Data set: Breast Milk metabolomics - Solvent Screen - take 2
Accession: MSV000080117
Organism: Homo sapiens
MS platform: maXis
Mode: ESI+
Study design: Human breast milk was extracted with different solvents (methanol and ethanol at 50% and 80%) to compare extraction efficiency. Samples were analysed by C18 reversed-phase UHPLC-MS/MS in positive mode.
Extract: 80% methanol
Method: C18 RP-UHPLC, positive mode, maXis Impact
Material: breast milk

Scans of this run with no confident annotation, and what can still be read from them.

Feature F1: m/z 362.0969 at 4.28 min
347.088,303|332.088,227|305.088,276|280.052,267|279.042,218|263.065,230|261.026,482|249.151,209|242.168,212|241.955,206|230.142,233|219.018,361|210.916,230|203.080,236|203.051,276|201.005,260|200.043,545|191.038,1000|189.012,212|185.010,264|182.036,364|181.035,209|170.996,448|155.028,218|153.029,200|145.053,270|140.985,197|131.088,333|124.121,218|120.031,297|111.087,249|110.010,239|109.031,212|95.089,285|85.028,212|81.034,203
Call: Mass differences fit CH2O to 332.088, C6H10O5 to 200.043, C6H12O6 to 182.036. No formula scored well. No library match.

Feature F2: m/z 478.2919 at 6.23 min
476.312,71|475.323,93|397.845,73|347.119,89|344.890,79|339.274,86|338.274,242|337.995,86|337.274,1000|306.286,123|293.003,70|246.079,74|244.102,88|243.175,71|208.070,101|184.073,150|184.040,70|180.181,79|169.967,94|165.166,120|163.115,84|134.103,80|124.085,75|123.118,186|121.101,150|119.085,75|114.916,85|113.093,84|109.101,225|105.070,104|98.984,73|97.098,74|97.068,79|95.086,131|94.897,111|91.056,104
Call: Tentative composition C23H45NO7P+. Class: Glycerophospholipids. Estimated probability 0.80.
Peaks:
- 337.274 C21H37O3+ (loss of C2H8NO4P)
- 243.175 C17H23O+
- 184.073 C5H15NO4P+
- 184.040 C11H6NO2+
- 123.118 C9H15+
- 121.101 C9H13+
- 119.085 C9H11+
- 109.101 C8H13+
- 105.070 C8H9+
- 98.984 H4O4P+
- 95.086 C7H11+
- 91.056 C7H7+

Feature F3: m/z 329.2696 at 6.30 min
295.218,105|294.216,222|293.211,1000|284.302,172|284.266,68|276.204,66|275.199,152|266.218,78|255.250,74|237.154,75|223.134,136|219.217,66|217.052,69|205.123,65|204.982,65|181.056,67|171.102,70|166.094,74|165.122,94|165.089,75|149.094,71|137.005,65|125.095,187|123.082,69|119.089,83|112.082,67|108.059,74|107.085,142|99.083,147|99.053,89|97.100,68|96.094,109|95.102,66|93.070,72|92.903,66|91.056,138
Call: Small ions: 123.082 C8H11O+, 97.100 C7H13+. No formula scored well. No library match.

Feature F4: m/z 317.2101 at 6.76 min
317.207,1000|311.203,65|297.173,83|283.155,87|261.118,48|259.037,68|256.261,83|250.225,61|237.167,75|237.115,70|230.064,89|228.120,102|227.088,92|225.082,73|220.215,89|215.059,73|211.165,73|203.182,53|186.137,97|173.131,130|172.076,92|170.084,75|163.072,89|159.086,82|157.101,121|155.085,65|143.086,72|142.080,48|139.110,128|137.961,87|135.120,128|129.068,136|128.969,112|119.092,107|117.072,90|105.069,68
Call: Composition C18H30NaO3+; not identified further. Another ion of the same compound would help confirm this.

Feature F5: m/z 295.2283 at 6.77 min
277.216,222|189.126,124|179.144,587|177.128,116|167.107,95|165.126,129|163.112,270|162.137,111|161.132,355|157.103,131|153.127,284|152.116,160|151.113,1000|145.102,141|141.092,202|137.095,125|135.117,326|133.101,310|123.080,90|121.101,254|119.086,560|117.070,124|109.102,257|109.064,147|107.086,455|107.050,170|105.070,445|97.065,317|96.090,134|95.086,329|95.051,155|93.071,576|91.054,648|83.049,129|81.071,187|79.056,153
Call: Likely formula C18H30O3 ([M+H]+, ion C18H31O3+). Estimated probability 0.81.
Peaks:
- 277.216 C18H29O2+ (loss of H2O)
- 179.144 C12H19O+ (loss of C6H12O2)
- 177.128 C12H17O+ (loss of C6H14O2)
- 167.107 C10H15O2+ (loss of C8H16O)
- 165.126 C11H17O+ (loss of C7H14O2)
- 163.112 C11H15O+ (loss of C7H16O2)
- 161.132 C12H17+ (loss of C6H14O3)
- 153.127 C10H17O+ (loss of C8H14O2)
- 151.113 C10H15O+ (loss of C8H16O2)
- 145.102 C11H13+ (loss of C7H18O3)
- 141.092 C8H13O2+ (loss of C10H18O)
- 137.095 C9H13O+ (loss of C9H18O2)
- 135.117 C10H15+ (loss of C8H16O3)
- 133.101 C10H13+ (loss of C8H18O3)
- 123.080 C8H11O+ (loss of C10H20O2)
- 121.101 C9H13+ (loss of C9H18O3)
- 119.086 C9H11+ (loss of C9H20O3)
- 117.070 C9H9+ (loss of C9H22O3)
- 109.102 C8H13+ (loss of C10H18O3)
- 109.064 C7H9O+ (loss of C11H22O2)
- 107.086 C8H11+ (loss of C10H20O3)
- 107.050 C7H7O+ (loss of C11H24O2)
- 105.070 C8H9+ (loss of C10H22O3)
- 97.065 C6H9O+ (loss of C12H22O2)
- 95.086 C7H11+
- 93.071 C7H9+
- 91.054 C7H7+
- 83.049 C5H7O+
- 81.071 C6H9+
- 79.056 C6H7+

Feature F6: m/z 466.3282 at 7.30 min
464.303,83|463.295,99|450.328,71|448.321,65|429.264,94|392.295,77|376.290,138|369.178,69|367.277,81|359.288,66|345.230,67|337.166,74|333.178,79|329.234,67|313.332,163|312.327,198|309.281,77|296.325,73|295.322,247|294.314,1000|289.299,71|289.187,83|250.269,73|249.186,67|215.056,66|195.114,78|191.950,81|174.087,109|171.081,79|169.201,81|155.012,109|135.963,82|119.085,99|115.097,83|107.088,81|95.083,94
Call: A weak lead: LPE O-18:1, C23H48NO6P, [M+H]+. Estimated probability 0.56.
Peaks:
- 448.321 C23H47NO5P+ (loss of H2O)
- 392.295 C20H43NO4P+ (loss of C3H6O2)
- 312.327 C20H42NO+ (loss of C3H7O5P)
- 309.281 C20H37O2+ (loss of C3H12NO4P)
- 294.314 C20H40N+ (loss of C3H9O6P)
- 249.186 C16H25O2+
- 195.114 C8H20O3P+
- 171.081 C12H11O+
- 119.085 C9H11+

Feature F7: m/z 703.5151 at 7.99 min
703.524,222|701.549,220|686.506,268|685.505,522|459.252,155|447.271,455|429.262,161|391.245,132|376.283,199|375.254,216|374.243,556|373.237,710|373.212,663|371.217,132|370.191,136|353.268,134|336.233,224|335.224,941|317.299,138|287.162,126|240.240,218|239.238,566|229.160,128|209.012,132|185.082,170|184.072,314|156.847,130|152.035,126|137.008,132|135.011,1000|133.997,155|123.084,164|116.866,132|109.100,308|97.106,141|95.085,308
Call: Mass differences fit H2O to 685.505. No formula scored well. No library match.

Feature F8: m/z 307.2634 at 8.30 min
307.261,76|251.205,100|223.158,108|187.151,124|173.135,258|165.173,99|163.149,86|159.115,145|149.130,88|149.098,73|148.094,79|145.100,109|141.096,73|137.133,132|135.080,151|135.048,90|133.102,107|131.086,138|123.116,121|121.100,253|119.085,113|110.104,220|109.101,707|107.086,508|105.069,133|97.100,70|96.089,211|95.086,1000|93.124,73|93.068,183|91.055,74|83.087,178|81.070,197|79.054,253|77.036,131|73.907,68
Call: Composition C20H35O2+; not identified further. A better scan would help confirm this. Estimated probability 0.91.
Peaks:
- 307.261 precursor
- 163.149 C12H19+ (loss of C8H16O2)
- 159.115 C12H15+ (loss of C8H20O2)
- 145.100 C11H13+ (loss of C9H22O2)
- 137.133 C10H17+ (loss of C10H18O2)
- 135.080 C9H11O+ (loss of C11H24O)
- 133.102 C10H13+ (loss of C10H22O2)
- 131.086 C10H11+ (loss of C10H24O2)
- 123.116 C9H15+ (loss of C11H20O2)
- 121.100 C9H13+ (loss of C11H22O2)
- 119.085 C9H11+ (loss of C11H24O2)
- 109.101 C8H13+ (loss of C12H22O2)
- 107.086 C8H11+
- 105.069 C8H9+
- 97.100 C7H13+
- 95.086 C7H11+
- 93.068 C7H9+
- 91.055 C7H7+
- 83.087 C6H11+
- 81.070 C6H9+
- 79.054 C6H7+
